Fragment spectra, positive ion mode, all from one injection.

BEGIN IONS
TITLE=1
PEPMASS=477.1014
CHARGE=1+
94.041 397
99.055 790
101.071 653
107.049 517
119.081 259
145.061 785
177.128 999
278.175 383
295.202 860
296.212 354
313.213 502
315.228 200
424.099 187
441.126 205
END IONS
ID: Precursor loses HCl to 441.126. Small ions: 145.061 C5H9N2O3+, 119.081 C4H11N2O2+, 107.049 C7H7O+, 101.071 C4H9N2O+, 99.055 C4H7N2O+. RT 8.2 min.

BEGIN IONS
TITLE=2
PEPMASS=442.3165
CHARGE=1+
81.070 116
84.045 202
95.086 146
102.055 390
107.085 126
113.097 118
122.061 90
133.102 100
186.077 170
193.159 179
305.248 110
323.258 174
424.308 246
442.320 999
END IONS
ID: Small ions: 122.061 C7H8NO+, 113.097 C7H13O+, 107.085 C8H11+, 102.055 C4H8NO2+, 95.086 C7H11+, 84.045 C4H6NO+, 81.070 C6H9+. RT 8.7 min.

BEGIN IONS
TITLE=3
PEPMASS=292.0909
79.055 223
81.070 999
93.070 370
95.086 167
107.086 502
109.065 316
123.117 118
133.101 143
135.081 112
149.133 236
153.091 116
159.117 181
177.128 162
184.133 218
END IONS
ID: Tentative formulas, best first: C12H23BrNO2+ (score 0.10, explains 85%). Small ions: 109.065 C7H9O+, 107.086 C8H11+, 95.086 C7H11+, 93.070 C7H9+, 81.070 C6H9+, 79.055 C6H7+. RT 7.6 min.

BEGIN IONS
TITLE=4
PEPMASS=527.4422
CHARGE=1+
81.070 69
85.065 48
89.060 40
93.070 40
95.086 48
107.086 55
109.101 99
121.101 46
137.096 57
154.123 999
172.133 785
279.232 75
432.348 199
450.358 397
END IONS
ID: Tentative composition C30H59N2O5+. RT 10.8 min.
Assigned peaks: 81.070 C6H9+ | 85.065 C5H9O+ | 93.070 C7H9+ | 95.086 C7H11+ | 107.086 C8H11+ | 109.101 C8H13+ | 121.101 C9H13+ | 137.096 C9H13O+ | 154.123 C9H16NO+ | 172.133 C9H18NO2+ | 279.232 C18H31O2+ | 432.348 C27H46NO3+ (loss of C3H13NO2) | 450.358 C27H48NO4+ (loss of C3H11NO)

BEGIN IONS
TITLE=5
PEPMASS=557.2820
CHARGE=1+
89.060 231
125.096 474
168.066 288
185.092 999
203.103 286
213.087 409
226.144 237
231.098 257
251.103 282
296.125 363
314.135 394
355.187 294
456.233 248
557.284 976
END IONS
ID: Tentative formulas, best first: C25H41N4O10+ (score 0.34, explains 100%). Small ions: 168.066 C8H10NO3+, 125.096 C8H13O+, 89.060 C4H9O2+. RT 6.2 min.

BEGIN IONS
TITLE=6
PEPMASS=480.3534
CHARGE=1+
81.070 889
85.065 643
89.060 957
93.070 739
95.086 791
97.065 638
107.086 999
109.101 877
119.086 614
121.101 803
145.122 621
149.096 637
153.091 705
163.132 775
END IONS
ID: Tentative composition C24H50NO8+. RT 10.4 min.
Assigned peaks: 81.070 C6H9+ | 85.065 C5H9O+ | 89.060 C4H9O2+ | 93.070 C7H9+ | 95.086 C7H11+ | 97.065 C6H9O+ | 107.086 C8H11+ | 109.101 C8H13+ | 119.086 C9H11+ | 121.101 C9H13+ | 145.122 C8H17O2+ | 149.096 C10H13O+ | 153.091 C9H13O2+ | 163.132 C8H19O3+

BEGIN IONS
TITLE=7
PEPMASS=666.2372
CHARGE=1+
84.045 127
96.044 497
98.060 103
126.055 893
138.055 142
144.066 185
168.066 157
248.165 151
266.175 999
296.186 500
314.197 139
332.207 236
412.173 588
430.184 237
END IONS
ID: Tentative formulas, best first: C29H41NNaO15+ (score 0.49, explains 100%). Small ions: 168.066 C8H10NO3+, 144.066 C6H10NO3+, 138.055 C7H8NO2+, 126.055 C6H8NO2+, 98.060 C5H8NO+, 96.044 C5H6NO+, 84.045 C4H6NO+. RT 5.7 min.

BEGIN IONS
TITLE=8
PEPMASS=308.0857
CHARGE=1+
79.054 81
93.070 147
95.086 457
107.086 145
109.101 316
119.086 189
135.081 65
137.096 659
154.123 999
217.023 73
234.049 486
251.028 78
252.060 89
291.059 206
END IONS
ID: Tentative composition C12H23BrNO3+. RT 6.7 min.
Assigned peaks: 79.054 C6H7+ | 93.070 C7H9+ | 95.086 C7H11+ | 107.086 C8H11+ | 109.101 C8H13+ (loss of C4H10BrNO3) | 119.086 C9H11+ (loss of C3H12BrNO3) | 135.081 C9H11O+ (loss of C3H12BrNO2) | 137.096 C9H13O+ (loss of C3H10BrNO2) | 154.123 C9H16NO+ (loss of C3H7BrO2) | 217.023 C9H14BrO+ (loss of C3H9NO2) | 234.049 C9H17BrNO+ (loss of C3H6O2) | 251.028 C9H16BrO3+ (loss of C3H7N) | 252.060 C9H19BrNO2+ (loss of C3H4O) | 291.059 C12H20BrO3+ (loss of NH3)

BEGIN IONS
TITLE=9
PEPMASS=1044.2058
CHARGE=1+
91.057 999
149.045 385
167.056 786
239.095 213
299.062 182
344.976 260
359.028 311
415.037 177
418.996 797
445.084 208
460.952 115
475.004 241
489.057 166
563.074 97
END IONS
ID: Likely siloxane background ion. RT 13.0 min.

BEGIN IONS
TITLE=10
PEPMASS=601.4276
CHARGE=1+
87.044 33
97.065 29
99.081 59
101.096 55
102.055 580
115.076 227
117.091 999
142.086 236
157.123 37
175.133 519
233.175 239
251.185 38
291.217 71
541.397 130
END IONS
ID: Small ions: 142.086 C7H12NO2+, 117.091 C6H13O2+, 115.076 C6H11O2+, 102.055 C4H8NO2+, 101.096 C6H13O+, 99.081 C6H11O+. RT 8.8 min.

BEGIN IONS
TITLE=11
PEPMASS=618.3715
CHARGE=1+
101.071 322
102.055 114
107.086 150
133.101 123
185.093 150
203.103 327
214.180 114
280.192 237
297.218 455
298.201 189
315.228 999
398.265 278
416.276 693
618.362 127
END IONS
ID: Tentative composition C31H53N3NaO8+. Another ion of the same compound would help confirm this. RT 6.3 min.
Assigned peaks: 101.071 C4H9N2O+ | 102.055 C4H8NO2+ | 107.086 C8H11+ | 133.101 C10H13+ | 185.093 C8H13N2O3+ | 203.103 C8H15N2O4+ | 214.180 C12H24NO2+ | 280.192 C16H26NO3+ | 297.218 C16H29N2O3+ | 298.201 C16H28NO4+ | 315.228 C16H31N2O4+ | 398.265 C20H36N3O5+ | 416.276 C20H38N3O6+

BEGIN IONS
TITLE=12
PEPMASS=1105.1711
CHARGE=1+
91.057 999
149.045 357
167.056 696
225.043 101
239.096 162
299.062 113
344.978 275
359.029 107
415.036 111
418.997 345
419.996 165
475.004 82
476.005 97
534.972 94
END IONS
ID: Likely siloxane background ion. RT 12.9 min.

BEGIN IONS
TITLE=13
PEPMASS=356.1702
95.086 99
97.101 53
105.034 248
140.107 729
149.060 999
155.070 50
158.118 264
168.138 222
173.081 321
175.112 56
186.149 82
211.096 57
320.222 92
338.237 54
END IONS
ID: Tentative composition C17H26NO7+. RT 7.9 min.
Assigned peaks: 95.086 C7H11+ | 97.101 C7H13+ | 105.034 C7H5O+ | 140.107 C8H14NO+ | 149.060 C9H9O2+ | 155.070 C8H11O3+ | 158.118 C8H16NO2+ (loss of C9H10O5) | 168.138 C10H18NO+ (loss of C7H8O6) | 173.081 C8H13O4+ (loss of C9H13NO3) | 175.112 C12H15O+ (loss of C5H11NO6) | 186.149 C10H20NO2+ (loss of C7H6O5) | 211.096 C11H15O4+ (loss of C6H11NO3)

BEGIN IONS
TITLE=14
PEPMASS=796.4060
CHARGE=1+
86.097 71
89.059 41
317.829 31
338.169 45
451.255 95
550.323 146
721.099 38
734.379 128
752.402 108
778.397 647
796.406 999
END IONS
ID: Precursor loses H2O to 778.397. Small ions: 89.059 C4H9O2+, 86.097 C5H12N+. RT 5.6 min.

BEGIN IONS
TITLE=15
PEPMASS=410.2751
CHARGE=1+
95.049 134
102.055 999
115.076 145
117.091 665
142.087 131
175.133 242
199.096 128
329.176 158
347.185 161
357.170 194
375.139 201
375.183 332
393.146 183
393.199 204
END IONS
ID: Tentative composition C19H40NO8+. RT 6.7 min.
Assigned peaks: 95.049 C6H7O+ | 102.055 C4H8NO2+ | 115.076 C6H11O2+ | 117.091 C6H13O2+ | 142.087 C7H12NO2+ | 175.133 C9H19O3+ | 199.096 C10H15O4+

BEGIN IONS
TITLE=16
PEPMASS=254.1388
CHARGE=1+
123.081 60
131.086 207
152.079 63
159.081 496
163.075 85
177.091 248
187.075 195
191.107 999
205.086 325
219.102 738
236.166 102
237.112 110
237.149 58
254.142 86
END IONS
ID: Likely formula C13H16O4 ([M+NH4]+, ion C13H20NO4+). RT 7.3 min.
Assigned peaks: 123.081 C8H11O+ (loss of C5H9NO3) | 131.086 C10H11+ (loss of C3H9NO4) | 159.081 C11H11O+ (loss of C2H9NO3) | 163.075 C10H11O2+ (loss of C3H9NO2) | 177.091 C11H13O2+ (loss of C2H7NO2) | 187.075 C12H11O2+ (loss of CH9NO2) | 191.107 C12H15O2+ (loss of CH5NO2) | 205.086 C12H13O3+ (loss of CH7NO) | 219.102 C13H15O3+ (loss of H2O + NH3) | 237.112 C13H17O4+ (loss of NH3)

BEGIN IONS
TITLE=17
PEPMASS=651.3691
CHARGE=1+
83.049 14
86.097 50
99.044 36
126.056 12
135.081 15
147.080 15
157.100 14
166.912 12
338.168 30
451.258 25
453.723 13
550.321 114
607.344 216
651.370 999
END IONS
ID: Tentative composition C29H52N6NaO9+. RT 5.0 min.
Assigned peaks: 83.049 C5H7O+ | 86.097 C5H12N+ | 99.044 C5H7O2+ | 126.056 C6H8NO2+ | 135.081 C9H11O+ | 147.080 C10H11O+ | 157.100 C12H13+ | 451.258 C24H37NO7+• | 550.321 C25H45N5NaO7+ (loss of C4H7NO2) | 651.370 C29H52N6NaO9+ precursor

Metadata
Source given for the study: environmental samples
Mass spectrometer: Q Exactive
Study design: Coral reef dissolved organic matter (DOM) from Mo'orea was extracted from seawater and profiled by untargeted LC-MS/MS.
Method: Q Exactive LC-MS/MS, PPL extract
Setting: coral reef, Mo'orea
Material: seawater DOM (PPL extract)
Project: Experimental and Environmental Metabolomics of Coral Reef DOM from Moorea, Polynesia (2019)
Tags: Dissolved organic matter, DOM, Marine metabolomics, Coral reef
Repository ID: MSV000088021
